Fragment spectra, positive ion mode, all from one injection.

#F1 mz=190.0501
data = [(81.0722, 5), (109.0645, 6), (116.0508, 20, "C8H6N+"), (143.0699, 5), (144.0450, 22, "C9H6NO+"), (162.0558, 100, "C9H8NO2+"), (163.0621, 4)]
Interpretation: [M+H]+ of C10H7NO3, probably Kynurenic acid, O=C(O)c1cc(=O)c2ccccc2[nH]1. Likely class: Quinolines and derivatives. It comes off at 1.3 min.
Structure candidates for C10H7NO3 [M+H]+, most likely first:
  Kynurenic acid, O=C(O)c1cc(=O)c2ccccc2[nH]1 (0.79)
  8-hydroxy-2-quinolinecarboxylic acid, O=C(O)c1ccc2cccc(O)c2n1 (0.05)
  something else (0.16)

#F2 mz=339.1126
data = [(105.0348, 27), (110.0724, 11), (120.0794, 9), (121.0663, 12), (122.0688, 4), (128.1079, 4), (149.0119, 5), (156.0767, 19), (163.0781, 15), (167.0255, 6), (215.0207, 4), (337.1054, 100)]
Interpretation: Tentatively Diethylene glycol dibenzoate, O=C(OCCOCCOC(=O)c1ccccc1)c1ccccc1 (C18H18O5, [M+Na]+). The selected precursor is its M+2 isotope peak. It comes off at 1.7 min.

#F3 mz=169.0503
data = [(68.9975, 11, "C3HO2+"), (80.0268, 3), (84.9610, 6), (111.0086, 100, "C5H3O3+"), (112.0129, 4), (126.0305, 33), (127.0386, 4), (141.0353, 4), (141.0556, 34, "C7H9O3+"), (142.0576, 4), (154.0228, 4)]
Interpretation: Tentatively 2,6-Dimethoxyquinone, COC1=CC(=O)C=C(OC)C1=O (C8H8O4, [M+H]+). It comes off at 1.8 min.
Structure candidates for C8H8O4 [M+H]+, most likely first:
  2,6-Dimethoxyquinone, COC1=CC(=O)C=C(OC)C1=O (0.60)
  2,5-Dimethoxy-1,4-benzoquinone, COC1=CC(=O)C(OC)=CC1=O (0.14)
  4,5-dimethoxycyclohexa-3,5-diene-1,2-dione, COC1=CC(=O)C(=O)C=C1OC (0.05)
  3,5-dimethoxycyclohexa-3,5-diene-1,2-dione, COC1=CC(=O)C(=O)C(OC)=C1 (0.04)
  something else (0.17)

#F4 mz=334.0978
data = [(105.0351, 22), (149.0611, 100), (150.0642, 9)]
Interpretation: No annotation. It comes off at 2.1 min.

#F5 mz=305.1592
data = [(105.0322, 1), (122.0375, 1), (137.0608, 14, "C8H9O2+"), (138.0645, 1), (181.0618, 1), (235.0513, 1), (305.1593, 100, "C12H26NaO7+ (precursor)")]
Interpretation: [M+Na]+ of C12H26O7, probably Hexaethylene glycol, OCCOCCOCCOCCOCCOCCO. This ion alone may not settle the call. It comes off at 2.2 min.

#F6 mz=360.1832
data = [(105.0349, 100, "C7H5O+"), (106.0381, 5), (121.0658, 7, "C8H9O+"), (149.0594, 7, "C9H9O2+"), (163.0493, 5), (163.0772, 81, "C10H11O2+"), (164.0804, 10), (197.0105, 7), (221.0775, 6)]
Interpretation: Tentatively Di(propylene glycol) dibenzoate, CC(COCC(C)OC(=O)c1ccccc1)OC(=O)c1ccccc1 (C20H22O5, [M+NH4]+). It comes off at 2.2 min.
Structure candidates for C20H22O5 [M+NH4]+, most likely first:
  Di(propylene glycol) dibenzoate, CC(COCC(C)OC(=O)c1ccccc1)OC(=O)c1ccccc1 (0.62)
  2-(2-benzoyloxypropoxy)propyl benzoate, CC(COC(=O)c1ccccc1)OCC(C)OC(=O)c1ccccc1 (0.14)
  2-(1-benzoyloxypropan-2-yloxy)propyl benzoate, CC(COC(=O)c1ccccc1)OC(C)COC(=O)c1ccccc1 (0.06)
  3-(3-benzoyloxypropoxy)propyl benzoate, O=C(OCCCOCCCOC(=O)c1ccccc1)c1ccccc1 (0.04)
  something else (0.14)

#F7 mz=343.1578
data = [(105.0349, 70, "C7H5O+"), (106.0385, 13), (125.0606, 9, "C7H9O2+"), (130.0675, 4), (146.0612, 5), (149.0619, 4, "C9H9O2+"), (153.0548, 28, "C8H9O3+"), (154.0658, 11), (158.0601, 6), (163.0766, 100, "C10H11O2+"), (164.0803, 11), (169.0779, 5), (170.0610, 5), (171.0936, 6), (185.0820, 33, "C9H13O4+"), (187.0876, 15), (197.0104, 4), (233.0937, 5)]
Interpretation: [M+H]+ of C20H22O5; probably Di(propylene glycol) dibenzoate, CC(COCC(C)OC(=O)c1ccccc1)OC(=O)c1ccccc1 or a near isomer. It comes off at 2.3 min.
Structure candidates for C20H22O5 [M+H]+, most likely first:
  Di(propylene glycol) dibenzoate, CC(COCC(C)OC(=O)c1ccccc1)OC(=O)c1ccccc1 (0.40)
  2-(2-benzoyloxypropoxy)propyl benzoate, CC(COC(=O)c1ccccc1)OCC(C)OC(=O)c1ccccc1 (0.19)
  3-(3-benzoyloxypropoxy)propyl benzoate, O=C(OCCCOCCCOC(=O)c1ccccc1)c1ccccc1 (0.09)
  2-(1-benzoyloxypropan-2-yloxy)propyl benzoate, CC(COC(=O)c1ccccc1)OC(C)COC(=O)c1ccccc1 (0.07)
  something else (0.25)

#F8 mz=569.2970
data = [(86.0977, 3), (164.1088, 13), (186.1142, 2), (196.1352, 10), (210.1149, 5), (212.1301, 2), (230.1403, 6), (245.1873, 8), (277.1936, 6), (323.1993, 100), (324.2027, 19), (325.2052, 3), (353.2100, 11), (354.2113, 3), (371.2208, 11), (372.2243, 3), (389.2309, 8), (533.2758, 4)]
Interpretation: Tentative formulas, best first: C30H41N4O7+, score 0.13. It comes off at 2.3 min.

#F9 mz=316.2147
data = [(81.0731, 5), (84.0831, 3), (102.0927, 47, "C5H12NO+"), (103.0943, 3), (105.0349, 35, "C7H5O+"), (106.0387, 3), (115.0403, 5, "C5H7O3+"), (123.1188, 13, "C9H15+"), (128.1071, 5, "C7H14NO+"), (149.0611, 100, "C9H9O2+"), (150.0647, 12), (316.2150, 9, "C16H30NO5+ (precursor)")]
Interpretation: Ion C16H30NO5+, likely [M+H]+ of C16H29NO5; structure open. A better scan would help confirm this. It comes off at 2.4 min.
Structure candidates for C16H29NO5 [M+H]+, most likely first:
  COC(=O)CCC(=O)OCCN1C(C)(C)CC(O)CC1(C)C (0.09)
  CC1(C)CC(OC(=O)CCCC(=O)O)CC(C)(C)N1CCO (in silico) (0.03)
  something else (0.88)

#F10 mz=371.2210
data = [(122.0627, 16), (135.0808, 18, "C9H11O+"), (138.0596, 15), (140.1110, 15), (164.1086, 100, "C10H14NO+"), (168.1003, 12), (169.0747, 11), (186.1179, 15), (194.1207, 35, "C11H16NO2+"), (196.1347, 53, "C11H18NO2+"), (210.1150, 12, "C11H16NO3+"), (212.1301, 88, "C11H18NO3+"), (213.1317, 15), (214.1452, 13, "C11H20NO3+"), (277.1952, 26, "C16H25N2O2+"), (323.1986, 55, "C17H27N2O4+"), (353.2072, 10, "C18H29N2O5+"), (371.2236, 13, "C18H31N2O6+ (precursor)")]
Interpretation: Tentative composition C18H31N2O6+. It comes off at 2.4 min.

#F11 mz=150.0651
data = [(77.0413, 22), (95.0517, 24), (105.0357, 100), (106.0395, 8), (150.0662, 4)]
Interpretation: Tentative composition C7H8N3O+. A better scan would help confirm this. Some main peaks are unassigned, so the spectrum may be mixed. It comes off at 2.5 min.

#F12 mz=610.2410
data = [(126.0234, 55, "C2H8NO3S+"), (208.0661, 27, "C7H14NO4S+"), (315.2133, 25), (321.2248, 34), (331.2091, 49), (332.2137, 20), (333.2254, 100), (337.1102, 26, "C17H21O5S+"), (339.2366, 19), (349.2185, 21), (351.2351, 40), (446.2391, 33), (458.2412, 55), (459.2455, 25), (464.2494, 50), (474.2358, 19), (476.2547, 47), (494.2618, 31)]
Interpretation: Ion C26H44NO11S2+, likely [M+H]+ of C26H43NO11S2; structure open. This ion alone may not settle the call. It comes off at 2.5 min.

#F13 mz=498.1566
data = [(115.0402, 5, "C5H7O3+"), (125.0592, 4), (133.0508, 7, "C5H9O4+"), (153.0555, 15, "C8H9O3+"), (154.0639, 5), (167.0723, 4), (170.0596, 8), (185.0834, 100, "C9H13O4+"), (186.0862, 13), (194.0595, 7), (197.0820, 7, "C10H13O4+"), (209.0827, 5, "C11H13O4+"), (227.0934, 9), (263.0974, 3), (268.0746, 6), (281.1054, 4), (317.0851, 5), (337.1038, 4)]
Interpretation: Tentative composition C19H29N3NaO9S+. This ion alone may not settle the call. It comes off at 2.5 min.

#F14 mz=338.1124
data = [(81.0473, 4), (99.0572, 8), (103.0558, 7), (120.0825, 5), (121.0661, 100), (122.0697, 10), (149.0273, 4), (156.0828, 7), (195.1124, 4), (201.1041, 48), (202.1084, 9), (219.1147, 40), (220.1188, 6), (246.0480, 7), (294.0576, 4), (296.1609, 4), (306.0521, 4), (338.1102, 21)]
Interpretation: Fragments with one fitting formula: 99.0572 C4H7N2O+. Tentative formulas, best first: C11H21N3O7P+, score 0.15. It comes off at 2.6 min.

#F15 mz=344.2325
data = [(89.0619, 27, "C4H9O2+"), (105.0354, 7, "C7H5O+"), (133.0877, 20, "C6H13O3+"), (163.0773, 7, "C10H11O2+"), (168.1404, 2), (177.1138, 5, "C8H17O4+"), (186.1513, 100, "C10H20NO2+"), (187.1544, 11), (327.2064, 3)]
Interpretation: Tentative composition C14H34NO8+. Likely class: Organooxygen compounds. It comes off at 2.6 min.

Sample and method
Species: Homo sapiens
MS platform: maXis
Preparation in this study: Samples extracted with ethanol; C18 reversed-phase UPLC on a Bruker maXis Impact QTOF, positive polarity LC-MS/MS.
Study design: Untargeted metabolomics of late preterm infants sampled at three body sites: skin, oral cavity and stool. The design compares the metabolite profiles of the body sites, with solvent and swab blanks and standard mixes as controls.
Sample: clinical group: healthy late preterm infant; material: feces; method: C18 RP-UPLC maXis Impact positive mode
